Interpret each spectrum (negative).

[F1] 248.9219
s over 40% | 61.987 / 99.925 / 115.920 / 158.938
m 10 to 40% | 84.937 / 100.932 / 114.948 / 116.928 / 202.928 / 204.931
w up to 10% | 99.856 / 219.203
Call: Likely inorganic or metal-containing ion. (p = 0.80). It comes off at 14.8 min. CE 30.

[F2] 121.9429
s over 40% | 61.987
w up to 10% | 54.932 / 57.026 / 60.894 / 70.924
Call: Likely inorganic or metal-containing ion. (p = 0.65). It comes off at 14.8 min. CE 30.

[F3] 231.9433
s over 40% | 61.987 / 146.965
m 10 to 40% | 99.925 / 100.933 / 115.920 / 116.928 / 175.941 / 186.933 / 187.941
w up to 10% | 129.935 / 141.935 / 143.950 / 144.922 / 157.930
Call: Likely inorganic or metal-containing ion. (p = 0.80) The spectrum may be mixed. It comes off at 14.8 min. CE 30.

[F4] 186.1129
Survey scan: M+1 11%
s over 40% | 125.096 [C8H13O- (CH3NO2 lost)] / 186.113 [C9H16NO3- (precursor)]
w up to 10% | 61.987 / 97.064 / 100.932 / 115.920 / 123.081 / 139.872 / 142.123
Call: Tentatively 9-amino-9-oxononanoic acid, NC(=O)CCCCCCCC(=O)O (C9H17NO3, [M-H]-). Likely class: Fatty Acyls. (p = 0.50). It comes off at 14.8 min. CE 30.
Chance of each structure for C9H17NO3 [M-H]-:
  50% 9-amino-9-oxononanoic acid, NC(=O)CCCCCCCC(=O)O
  4% 8-amino-2-methyl-8-oxooctanoic acid, CC(CCCCCC(N)=O)C(=O)O
  46% other

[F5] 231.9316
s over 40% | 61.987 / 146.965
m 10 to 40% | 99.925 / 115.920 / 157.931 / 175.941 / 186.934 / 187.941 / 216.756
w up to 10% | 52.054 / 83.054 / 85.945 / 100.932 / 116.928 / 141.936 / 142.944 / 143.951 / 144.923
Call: Likely inorganic or metal-containing ion. (p = 0.80). It comes off at 14.8 min. CE 30.

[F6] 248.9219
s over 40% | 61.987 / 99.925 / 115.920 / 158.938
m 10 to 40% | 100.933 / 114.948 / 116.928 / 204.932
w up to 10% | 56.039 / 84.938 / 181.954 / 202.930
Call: Likely inorganic or metal-containing ion. (p = 0.80). It comes off at 14.8 min. CE 30.

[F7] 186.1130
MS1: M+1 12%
s over 40% | 125.096 [C8H13O- (CH3NO2 lost)] / 186.113 [C9H16NO3- (precursor)]
w up to 10% | 61.987 / 97.065 [C6H9O- (C3H7NO2 lost)] / 115.919 / 128.035 / 139.871 / 142.123 [C8H16NO- (CO2 lost)]
Call: Tentatively 9-amino-9-oxononanoic acid, NC(=O)CCCCCCCC(=O)O (C9H17NO3, [M-H]-). Likely class: Fatty Acyls. (p = 0.50). It comes off at 14.9 min. CE 30.
Chance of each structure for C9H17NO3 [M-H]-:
  50% 9-amino-9-oxononanoic acid, NC(=O)CCCCCCCC(=O)O
  4% 8-amino-2-methyl-8-oxooctanoic acid, CC(CCCCCC(N)=O)C(=O)O
  46% other

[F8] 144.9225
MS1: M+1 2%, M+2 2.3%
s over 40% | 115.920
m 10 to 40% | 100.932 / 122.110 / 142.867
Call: Likely inorganic or metal-containing ion. (p = 0.80). It comes off at 14.9 min. CE 30.

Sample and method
Source: Arabidopsis thaliana
Acquired on: Thermo Q Exactive HF hybrid Orbitrap
Preparation in this study: Lyophilized tissue extracted with methanol/MTBE/water; lipids on CSH C18 positive mode, polar metabolites on BEH amide HILIC in positive and negative mode, Thermo Q Exactive HF.
Material: plant tissue
Method: HILIC amide, negative mode
Title: Arabidopsis Nit1 knockout metabolomics
